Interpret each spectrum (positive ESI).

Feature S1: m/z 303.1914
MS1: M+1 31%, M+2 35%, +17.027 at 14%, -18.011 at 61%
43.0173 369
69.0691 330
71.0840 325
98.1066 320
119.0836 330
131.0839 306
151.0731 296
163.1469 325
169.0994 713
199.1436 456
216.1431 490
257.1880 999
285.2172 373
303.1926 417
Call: Mass differences fit CH2O2 to 257.1880. By mass alone: 71.0840 C5H11+, 69.0691 C5H9+, 43.0173 C2H3O+. No formula scored well. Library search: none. RT = 9.9 min Energy setting: 20.

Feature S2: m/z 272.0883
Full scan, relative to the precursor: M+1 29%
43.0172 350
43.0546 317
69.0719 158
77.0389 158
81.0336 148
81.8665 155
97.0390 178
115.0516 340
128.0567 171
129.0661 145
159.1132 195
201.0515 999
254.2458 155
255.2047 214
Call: Ion formula probably C15H14NO4+. Another ion of the same compound would help confirm this. Some main peaks are unassigned, so the spectrum may be mixed. RT = 9.9 min Energy setting: 20.

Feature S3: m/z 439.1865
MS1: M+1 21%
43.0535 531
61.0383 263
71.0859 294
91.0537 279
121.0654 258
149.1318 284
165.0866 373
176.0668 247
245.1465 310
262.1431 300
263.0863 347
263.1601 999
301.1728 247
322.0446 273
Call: By mass alone: 71.0859 C5H11+, 43.0535 C3H7+. No formula scored well. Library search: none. RT = 9.8 min Energy setting: 20.

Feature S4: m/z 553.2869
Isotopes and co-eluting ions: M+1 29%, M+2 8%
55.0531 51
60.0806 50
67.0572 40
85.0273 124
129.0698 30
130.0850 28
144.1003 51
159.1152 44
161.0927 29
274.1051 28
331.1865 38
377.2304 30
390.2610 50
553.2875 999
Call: By mass alone: 60.0806 C3H10N+, 55.0531 C4H7+. No formula scored well. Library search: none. RT = 9.8 min Energy setting: 20.

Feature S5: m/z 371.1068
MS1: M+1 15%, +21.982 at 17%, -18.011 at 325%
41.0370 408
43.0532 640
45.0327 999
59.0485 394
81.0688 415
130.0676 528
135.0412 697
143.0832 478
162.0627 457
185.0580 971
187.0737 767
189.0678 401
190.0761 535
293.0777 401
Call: By mass alone: 59.0485 C3H7O+, 45.0327 C2H5O+, 43.0532 C3H7+, 41.0370 C3H5+. Tentative formulas, best first: C15H19N2O9+ (score 0.48, explains 95%). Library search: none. RT = 9.9 min Energy setting: 20.

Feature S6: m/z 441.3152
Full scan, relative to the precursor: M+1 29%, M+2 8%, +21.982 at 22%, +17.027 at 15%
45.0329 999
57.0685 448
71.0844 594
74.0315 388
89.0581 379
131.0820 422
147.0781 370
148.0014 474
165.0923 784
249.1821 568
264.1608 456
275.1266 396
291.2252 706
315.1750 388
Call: By mass alone: 89.0581 C4H9O2+, 71.0844 C5H11+, 57.0685 C4H9+, 45.0329 C2H5O+. Often a marker: 89.0581 (polyethylene glycol unit); isomers are possible. No formula scored well. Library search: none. RT = 9.8 min Energy setting: 20.

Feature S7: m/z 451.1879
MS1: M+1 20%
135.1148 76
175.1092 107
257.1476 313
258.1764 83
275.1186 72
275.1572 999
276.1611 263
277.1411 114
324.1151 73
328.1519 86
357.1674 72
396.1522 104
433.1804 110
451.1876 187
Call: Ion formula probably C21H32NaO9+. A better scan would help confirm this. RT = 9.9 min Energy setting: 20.
Assigned peaks: 451.1876 precursor; 433.1804 C21H30NaO8+; 275.1572 C15H24NaO3+; 257.1476 C15H22NaO2+

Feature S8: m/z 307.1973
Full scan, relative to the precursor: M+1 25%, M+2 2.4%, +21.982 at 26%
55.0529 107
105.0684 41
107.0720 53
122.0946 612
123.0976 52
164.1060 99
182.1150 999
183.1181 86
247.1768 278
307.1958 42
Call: Ion formula probably C17H27N2O3+. RT = 10.0 min Energy setting: 20.
Assigned peaks: 247.1768 C15H23N2O+; 182.1150 C10H16NO2+; 164.1060 C10H14NO+; 122.0946 C8H12N+; 105.0684 C8H9+; 55.0529 C4H7+

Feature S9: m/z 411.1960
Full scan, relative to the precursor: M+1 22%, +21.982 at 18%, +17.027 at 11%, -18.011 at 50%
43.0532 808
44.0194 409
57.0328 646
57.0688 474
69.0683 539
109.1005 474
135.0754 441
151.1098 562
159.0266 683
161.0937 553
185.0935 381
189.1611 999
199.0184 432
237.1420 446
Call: Ion formula probably C21H31O8+. A better scan would help confirm this. RT = 9.9 min Energy setting: 20.
Assigned peaks: 189.1611 C14H21+; 185.0935 C13H13O+; 161.0937 C11H13O+; 159.0266 C6H7O5+; 151.1098 C10H15O+; 109.1005 C8H13+; 69.0683 C5H9+; 57.0688 C4H9+; 57.0328 C3H5O+; 43.0532 C3H7+

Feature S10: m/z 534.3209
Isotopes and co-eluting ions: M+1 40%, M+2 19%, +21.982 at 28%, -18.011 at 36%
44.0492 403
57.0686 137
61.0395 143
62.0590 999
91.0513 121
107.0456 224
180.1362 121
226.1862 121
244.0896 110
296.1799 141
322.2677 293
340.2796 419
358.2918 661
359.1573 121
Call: Mass differences fit C6H8O6 to 358.2918. By mass alone: 62.0590 C2H8NO+, 57.0686 C4H9+, 44.0492 C2H6N+. No formula scored well. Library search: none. RT = 9.8 min Energy setting: 20.

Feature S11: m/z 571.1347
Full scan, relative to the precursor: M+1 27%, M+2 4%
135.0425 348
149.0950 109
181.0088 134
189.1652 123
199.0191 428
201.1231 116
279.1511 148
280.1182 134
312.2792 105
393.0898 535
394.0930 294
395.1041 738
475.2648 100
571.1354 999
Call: Ion formula probably C26H28NaO13+. A better scan would help confirm this. RT = 9.9 min Energy setting: 20.
Assigned peaks: 571.1354 precursor; 395.1041 C20H20NaO7+; 393.0898 C20H18NaO7+; 201.1231 C12H18NaO+; 181.0088 C6H6NaO5+; 149.0950 C10H13O+

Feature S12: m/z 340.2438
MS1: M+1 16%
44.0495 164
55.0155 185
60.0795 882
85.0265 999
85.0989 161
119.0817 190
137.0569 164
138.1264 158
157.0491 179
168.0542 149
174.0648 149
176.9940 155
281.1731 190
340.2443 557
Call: A weak lead: CAR 12:2, C19H33NO4, [M+H]+. A better scan would help confirm this. RT = 9.9 min Energy setting: 20.
Assigned peaks: 340.2443 precursor; 281.1731 C16H25O4+; 157.0491 C7H9O4+; 138.1264 C9H16N+; 85.0989 C6H13+; 85.0265 C4H5O2+; 60.0795 C3H10N+; 44.0495 C2H6N+

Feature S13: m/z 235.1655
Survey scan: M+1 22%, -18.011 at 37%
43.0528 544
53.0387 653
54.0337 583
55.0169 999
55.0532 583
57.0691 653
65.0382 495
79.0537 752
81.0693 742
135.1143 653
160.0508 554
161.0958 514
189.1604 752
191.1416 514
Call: Ion formula probably C15H23O2+. RT = 9.9 min Energy setting: 20.
Assigned peaks: 191.1416 C13H19O+; 161.0958 C11H13O+; 135.1143 C10H15+; 81.0693 C6H9+; 79.0537 C6H7+; 65.0382 C5H5+; 57.0691 C4H9+; 55.0532 C4H7+; 55.0169 C3H3O+; 53.0387 C4H5+; 43.0528 C3H7+

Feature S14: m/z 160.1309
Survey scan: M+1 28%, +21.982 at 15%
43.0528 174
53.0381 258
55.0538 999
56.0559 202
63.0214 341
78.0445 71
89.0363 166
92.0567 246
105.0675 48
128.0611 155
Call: By mass alone: 55.0538 C4H7+, 43.0528 C3H7+. No formula scored well. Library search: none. RT = 9.8 min Energy setting: 20.

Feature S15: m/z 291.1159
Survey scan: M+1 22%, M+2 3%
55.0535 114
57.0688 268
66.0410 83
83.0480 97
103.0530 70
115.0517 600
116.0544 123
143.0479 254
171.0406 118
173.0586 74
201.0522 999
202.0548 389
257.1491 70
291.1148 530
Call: By mass alone: 57.0688 C4H9+, 55.0535 C4H7+. No formula scored well. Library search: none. RT = 10.0 min Energy setting: 20.

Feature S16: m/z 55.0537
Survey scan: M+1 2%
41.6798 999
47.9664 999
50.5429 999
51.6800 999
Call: Ion formula probably C4H7+. May be an in-source fragment. Some main peaks are unassigned, so the spectrum may be mixed. RT = 9.8 min Energy setting: 20.

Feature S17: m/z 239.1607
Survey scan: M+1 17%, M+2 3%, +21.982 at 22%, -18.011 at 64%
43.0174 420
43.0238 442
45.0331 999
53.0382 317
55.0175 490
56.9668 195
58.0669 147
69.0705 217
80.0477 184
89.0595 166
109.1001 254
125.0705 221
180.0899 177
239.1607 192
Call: Ion formula probably C14H23O3+. A better scan would help confirm this. RT = 9.8 min Energy setting: 20.
Assigned peaks: 239.1607 precursor; 109.1001 C8H13+; 69.0705 C5H9+; 55.0175 C3H3O+; 53.0382 C4H5+; 45.0331 C2H5O+; 43.0174 C2H3O+

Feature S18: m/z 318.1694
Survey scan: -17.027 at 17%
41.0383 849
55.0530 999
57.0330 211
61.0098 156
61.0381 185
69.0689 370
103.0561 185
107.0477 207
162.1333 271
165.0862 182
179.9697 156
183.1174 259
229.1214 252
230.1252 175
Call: Ion formula probably C18H24NO4+. A better scan would help confirm this. RT = 9.8 min Energy setting: 20.
Assigned peaks: 229.1214 C15H17O2+; 183.1174 C14H15+; 107.0477 C7H7O+; 69.0689 C5H9+; 57.0330 C3H5O+; 55.0530 C4H7+; 41.0383 C3H5+

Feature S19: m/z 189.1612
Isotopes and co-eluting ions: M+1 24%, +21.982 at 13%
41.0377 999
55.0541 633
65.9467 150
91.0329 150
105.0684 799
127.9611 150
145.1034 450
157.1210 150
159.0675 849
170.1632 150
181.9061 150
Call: Ion formula probably C14H21+. May be an in-source fragment. RT = 10.0 min Energy setting: 20.
Assigned peaks: 105.0684 C8H9+; 55.0541 C4H7+; 41.0377 C3H5+

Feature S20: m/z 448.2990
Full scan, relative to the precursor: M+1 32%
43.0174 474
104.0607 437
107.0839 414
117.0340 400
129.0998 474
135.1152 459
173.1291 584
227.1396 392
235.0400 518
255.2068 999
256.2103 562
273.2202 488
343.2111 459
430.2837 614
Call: Ion formula probably C26H42NO5+. A better scan would help confirm this. RT = 9.9 min Energy setting: 20.
Assigned peaks: 273.2202 C19H29O+; 255.2068 C19H27+; 227.1396 C16H19O+; 135.1152 C10H15+; 117.0340 C8H5O+; 107.0839 C8H11+; 43.0174 C2H3O+

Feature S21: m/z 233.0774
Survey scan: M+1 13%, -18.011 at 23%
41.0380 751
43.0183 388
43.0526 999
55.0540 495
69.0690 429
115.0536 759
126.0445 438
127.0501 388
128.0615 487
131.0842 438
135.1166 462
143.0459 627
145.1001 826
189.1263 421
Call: Ion formula probably C11H14NaO4+. A better scan would help confirm this. RT = 10.0 min Energy setting: 20.
Assigned peaks: 143.0459 C8H8NaO+; 115.0536 C9H7+; 69.0690 C5H9+; 55.0540 C4H7+; 43.0526 C3H7+; 43.0183 C2H3O+; 41.0380 C3H5+

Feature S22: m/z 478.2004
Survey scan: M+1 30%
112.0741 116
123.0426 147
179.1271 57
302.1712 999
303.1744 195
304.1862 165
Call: Ion formula probably C24H32NO9+. RT = 9.9 min Energy setting: 20.
Assigned peaks: 179.1271 C8H19O4+; 123.0426 C7H7O2+; 112.0741 C6H10NO+

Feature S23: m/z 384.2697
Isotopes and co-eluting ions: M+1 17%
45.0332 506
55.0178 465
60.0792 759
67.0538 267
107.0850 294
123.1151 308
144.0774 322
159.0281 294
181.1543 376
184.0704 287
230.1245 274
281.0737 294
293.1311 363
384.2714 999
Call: By mass alone: 60.0792 C3H10N+, 55.0178 C3H3O+, 45.0332 C2H5O+. No formula scored well. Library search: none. RT = 9.9 min Energy setting: 20.

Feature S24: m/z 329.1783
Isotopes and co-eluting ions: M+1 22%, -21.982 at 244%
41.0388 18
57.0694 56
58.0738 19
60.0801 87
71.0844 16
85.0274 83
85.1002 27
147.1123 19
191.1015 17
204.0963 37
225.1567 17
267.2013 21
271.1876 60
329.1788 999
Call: By mass alone: 85.1002 C6H13+, 71.0844 C5H11+, 60.0801 C3H10N+, 57.0694 C4H9+, 41.0388 C3H5+. No formula scored well. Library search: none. RT = 10.0 min Energy setting: 20.

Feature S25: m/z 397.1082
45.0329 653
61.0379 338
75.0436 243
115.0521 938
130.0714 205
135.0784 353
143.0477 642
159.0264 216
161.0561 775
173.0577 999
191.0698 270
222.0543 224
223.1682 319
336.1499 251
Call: By mass alone: 75.0436 C3H7O2+, 45.0329 C2H5O+. No formula scored well. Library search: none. The spectrum may be mixed. RT = 9.8 min Energy setting: 20.

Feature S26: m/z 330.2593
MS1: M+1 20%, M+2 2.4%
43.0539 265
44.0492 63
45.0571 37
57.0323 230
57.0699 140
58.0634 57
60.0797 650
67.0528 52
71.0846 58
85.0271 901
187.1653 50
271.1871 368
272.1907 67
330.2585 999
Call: Likely the lipid CAR 11:0 (C18H35NO4, [M+H]+). RT = 9.9 min Energy setting: 20.
Assigned peaks: 330.2585 precursor; 271.1871 C15H27O4+; 85.0271 C4H5O2+; 71.0846 C5H11+; 67.0528 C5H7+; 60.0797 C3H10N+; 58.0634 C3H8N+; 57.0699 C4H9+; 57.0323 C3H5O+; 44.0492 C2H6N+; 43.0539 C3H7+

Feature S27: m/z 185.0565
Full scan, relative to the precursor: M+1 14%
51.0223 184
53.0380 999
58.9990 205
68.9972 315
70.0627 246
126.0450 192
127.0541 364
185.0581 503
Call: Ion formula probably C12H9O2+. A better scan would help confirm this. RT = 10.0 min Energy setting: 20.
Structure candidates for C12H8O2 [M+H]+, most likely first: 3-prop-1-ynylisochromen-1-one, CC#Cc1cc2ccccc2c(=O)o1 14%; O=C1C=CC(=C2C=CC(=O)C=C2)C=C1 7%; O=C=C1CC(=C=O)c2ccccc2C1 4%; 6-(2-hydroxyphenyl)cyclohexa-1,2,3,5-tetraen-1-ol, OC1=C=C=CC=C1c1ccccc1O 4%; not listed 71%
Assigned peaks: 185.0581 precursor; 127.0541 C10H7+; 68.9972 C3HO2+; 53.0380 C4H5+; 51.0223 C4H3+

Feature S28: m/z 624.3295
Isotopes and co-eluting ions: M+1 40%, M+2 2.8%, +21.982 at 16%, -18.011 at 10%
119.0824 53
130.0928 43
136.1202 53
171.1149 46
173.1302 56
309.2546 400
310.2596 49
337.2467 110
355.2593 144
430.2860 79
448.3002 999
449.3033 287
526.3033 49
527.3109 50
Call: C32H50NO11+; most likely C32H49NO11 as [M+H]+. No structure assigned. Class: Steroids and steroid derivatives. A better scan would help confirm this. RT = 9.8 min Energy setting: 20.
Structure candidates for C32H49NO11 [M+H]+, most likely first: CC(CCC(=O)NCC(=O)O)C1CCC2C3CCC4CC(OC(=O)C(O)C(O)C(O)C(O)C=O)CCC4(C)C3CC(=O)C12C (in silico) 10%; CC(CCC(=O)NCC(=O)O)C1CCC2C3CCC4CC(OC5OC(C(=O)O)C(O)C(O)C5O)CCC4(C)C3CC(=O)C12C (in silico) 3%; not listed 87%
Assigned peaks: 526.3033 C27H44NO9+; 448.3002 C26H42NO5+; 355.2593 C24H35O2+; 309.2546 C23H33+; 173.1302 C13H17+; 171.1149 C13H15+

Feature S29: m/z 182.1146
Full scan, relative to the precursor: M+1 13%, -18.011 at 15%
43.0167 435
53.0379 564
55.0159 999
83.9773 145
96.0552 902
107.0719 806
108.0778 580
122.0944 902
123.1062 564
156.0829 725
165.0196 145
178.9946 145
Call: Ion formula probably C10H16NO2+. A better scan would help confirm this. RT = 10.0 min Energy setting: 20.
Assigned peaks: 122.0944 C8H12N+; 55.0159 C3H3O+; 53.0379 C4H5+; 43.0167 C2H3O+

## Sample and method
Species: Homo sapiens
Acquired on: Bruker TIMS tof MS
Sample: extract: FASP filtrate; material: urine; sample source: Urine; chromatography: Reversed phase; Bruker Intensity Solo 1.8 C18-2 (2.1 × 100 mm 1.8 μm 90 Å)
Title: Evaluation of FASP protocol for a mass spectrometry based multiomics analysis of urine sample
